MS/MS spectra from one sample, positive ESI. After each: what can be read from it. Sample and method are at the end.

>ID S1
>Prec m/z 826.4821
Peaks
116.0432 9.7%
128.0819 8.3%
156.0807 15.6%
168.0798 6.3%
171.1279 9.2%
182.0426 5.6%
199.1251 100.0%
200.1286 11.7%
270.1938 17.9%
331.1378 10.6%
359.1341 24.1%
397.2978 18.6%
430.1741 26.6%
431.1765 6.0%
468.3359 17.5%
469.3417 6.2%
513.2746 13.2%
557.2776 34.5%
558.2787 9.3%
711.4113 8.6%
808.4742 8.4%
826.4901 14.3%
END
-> Fragments with one fitting formula: 156.0807 C11H10N+, 128.0819 C5H10N3O+. No formula scored well. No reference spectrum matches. RT = 2.8 min

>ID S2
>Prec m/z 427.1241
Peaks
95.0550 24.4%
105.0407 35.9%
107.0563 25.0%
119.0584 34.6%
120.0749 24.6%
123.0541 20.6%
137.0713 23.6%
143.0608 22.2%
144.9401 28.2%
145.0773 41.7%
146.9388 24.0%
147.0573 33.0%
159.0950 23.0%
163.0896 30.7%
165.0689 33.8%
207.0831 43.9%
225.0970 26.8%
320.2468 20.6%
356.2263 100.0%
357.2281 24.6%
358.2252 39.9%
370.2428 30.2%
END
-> Fragments with one fitting formula: 143.0608 C9H7N2+, 137.0713 C7H9N2O+. No formula scored well. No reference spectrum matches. RT = 2.9 min

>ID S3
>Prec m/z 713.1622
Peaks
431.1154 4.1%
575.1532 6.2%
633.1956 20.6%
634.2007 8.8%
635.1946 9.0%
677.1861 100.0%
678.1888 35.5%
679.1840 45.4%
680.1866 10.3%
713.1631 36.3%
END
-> Neutral losses: HCl to 677.1861, HPO3 to 633.1956. No formula scored well. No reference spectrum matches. RT = 1.5 min

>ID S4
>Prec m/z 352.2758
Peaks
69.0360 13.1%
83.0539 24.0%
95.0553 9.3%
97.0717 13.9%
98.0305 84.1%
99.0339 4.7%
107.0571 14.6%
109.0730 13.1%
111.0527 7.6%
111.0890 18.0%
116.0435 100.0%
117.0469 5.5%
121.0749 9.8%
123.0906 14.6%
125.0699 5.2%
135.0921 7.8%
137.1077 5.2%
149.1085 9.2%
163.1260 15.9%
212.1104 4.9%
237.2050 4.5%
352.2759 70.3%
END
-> Fragments with one fitting formula: 137.1077 C8H13N2+, 135.0921 C8H11N2+. No formula scored well. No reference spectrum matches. RT = 3.6 min

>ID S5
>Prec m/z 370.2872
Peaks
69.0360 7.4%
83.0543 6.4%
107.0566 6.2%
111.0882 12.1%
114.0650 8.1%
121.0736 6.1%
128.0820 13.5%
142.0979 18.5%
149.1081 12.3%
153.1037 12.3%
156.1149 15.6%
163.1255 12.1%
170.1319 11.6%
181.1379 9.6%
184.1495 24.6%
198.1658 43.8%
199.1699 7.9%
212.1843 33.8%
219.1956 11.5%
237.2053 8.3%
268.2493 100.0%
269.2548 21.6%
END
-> Fragments with one fitting formula: 128.0820 C5H10N3O+. No formula scored well. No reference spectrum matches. RT = 1.1 min

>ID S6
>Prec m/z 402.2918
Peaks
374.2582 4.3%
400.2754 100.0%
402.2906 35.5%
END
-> Best ion formula, uncertain: C27H36N3+. This scan alone may not settle the call. RT = 3.8 min

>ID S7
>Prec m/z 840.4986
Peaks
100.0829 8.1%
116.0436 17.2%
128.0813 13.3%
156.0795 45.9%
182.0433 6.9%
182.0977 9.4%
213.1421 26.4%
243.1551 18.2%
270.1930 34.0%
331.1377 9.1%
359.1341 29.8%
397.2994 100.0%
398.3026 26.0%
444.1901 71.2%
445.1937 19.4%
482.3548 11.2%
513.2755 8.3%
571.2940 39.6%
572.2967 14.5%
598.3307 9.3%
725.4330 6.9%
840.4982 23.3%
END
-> Fragments with one fitting formula: 128.0813 C5H10N3O+. No formula scored well. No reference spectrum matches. RT = 3.3 min

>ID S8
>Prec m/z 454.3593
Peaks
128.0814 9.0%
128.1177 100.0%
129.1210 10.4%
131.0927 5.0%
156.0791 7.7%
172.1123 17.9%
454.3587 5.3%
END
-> Fragments with one fitting formula: 172.1123 C12H14N+, 128.1177 C6H14N3+, 128.0814 C5H10N3O+. No formula scored well. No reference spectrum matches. RT = 0.3 min

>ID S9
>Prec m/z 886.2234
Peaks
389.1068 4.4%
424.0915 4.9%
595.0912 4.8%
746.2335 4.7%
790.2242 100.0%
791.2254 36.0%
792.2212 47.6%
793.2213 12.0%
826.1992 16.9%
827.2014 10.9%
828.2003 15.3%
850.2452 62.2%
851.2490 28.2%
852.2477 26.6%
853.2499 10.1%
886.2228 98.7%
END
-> Neutral losses: HCl to 850.2452, C2H4O2 to 826.1992. No formula scored well. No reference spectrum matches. RT = 2.0 min

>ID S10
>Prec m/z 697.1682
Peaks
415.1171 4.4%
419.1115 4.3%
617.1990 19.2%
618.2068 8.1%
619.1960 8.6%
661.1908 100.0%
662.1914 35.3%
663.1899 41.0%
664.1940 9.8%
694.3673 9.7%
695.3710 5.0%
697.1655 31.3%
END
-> Neutral losses: HCl to 661.1908, HPO3 to 617.1990. No formula scored well. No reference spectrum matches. RT = 3.2 min

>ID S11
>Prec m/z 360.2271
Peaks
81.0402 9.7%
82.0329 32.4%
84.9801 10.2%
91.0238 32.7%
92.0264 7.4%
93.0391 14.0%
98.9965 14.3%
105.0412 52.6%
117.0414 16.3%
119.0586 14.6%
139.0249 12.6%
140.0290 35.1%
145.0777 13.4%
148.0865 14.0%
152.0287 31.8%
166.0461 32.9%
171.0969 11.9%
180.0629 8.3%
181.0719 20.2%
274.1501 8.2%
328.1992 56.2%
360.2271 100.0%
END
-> Neutral losses: CH4O to 328.1992. Fragments with one fitting formula: 148.0865 C8H10N3+. No formula scored well. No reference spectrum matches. RT = 2.2 min

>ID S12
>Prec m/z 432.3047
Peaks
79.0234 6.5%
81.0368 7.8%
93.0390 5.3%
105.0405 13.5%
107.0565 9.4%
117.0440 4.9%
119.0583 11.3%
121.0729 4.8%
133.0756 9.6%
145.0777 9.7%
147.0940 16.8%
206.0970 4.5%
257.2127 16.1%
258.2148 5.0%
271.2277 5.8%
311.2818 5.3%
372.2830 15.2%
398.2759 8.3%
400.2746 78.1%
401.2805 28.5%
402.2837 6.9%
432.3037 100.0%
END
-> Neutral losses: C2H4O2 to 372.2830. Fragments with one fitting formula: 133.0756 C8H9N2+. No formula scored well. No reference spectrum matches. RT = 4.0 min

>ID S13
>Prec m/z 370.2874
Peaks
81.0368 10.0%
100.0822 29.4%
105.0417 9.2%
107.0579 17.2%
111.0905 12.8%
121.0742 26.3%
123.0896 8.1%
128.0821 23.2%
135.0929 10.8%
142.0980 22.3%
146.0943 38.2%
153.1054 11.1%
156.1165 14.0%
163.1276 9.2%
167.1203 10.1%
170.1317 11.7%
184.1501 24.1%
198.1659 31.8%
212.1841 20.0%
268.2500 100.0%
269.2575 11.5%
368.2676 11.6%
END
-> Fragments with one fitting formula: 128.0821 C5H10N3O+. No formula scored well. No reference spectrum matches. RT = 1.5 min

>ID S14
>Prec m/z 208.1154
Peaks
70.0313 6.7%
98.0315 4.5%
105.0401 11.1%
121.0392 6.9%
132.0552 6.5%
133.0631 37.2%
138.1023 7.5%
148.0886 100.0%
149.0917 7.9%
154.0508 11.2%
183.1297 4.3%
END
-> Fragments with one fitting formula: 138.1023 C7H12N3+. No formula scored well. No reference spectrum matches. RT = 0.3 min

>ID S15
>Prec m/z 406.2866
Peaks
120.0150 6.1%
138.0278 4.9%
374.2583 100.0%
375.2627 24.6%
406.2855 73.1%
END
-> Formula candidates: C26H36N3O+ 0.13. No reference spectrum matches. RT = 3.4 min

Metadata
Species: Moorena bouillonii
Acquired on: impact HD
Latitude and longitude as deposited: 14.33 S, 170.80 W
Setting: American Samoa
Material: cyanobacterial biomass
Shrimp association: shrimp
Extract: dichloromethane-methanol (2:1)
Title: Moorena bouillonii extracts
Keywords: Cyanobacterium, Moorena bouillonii
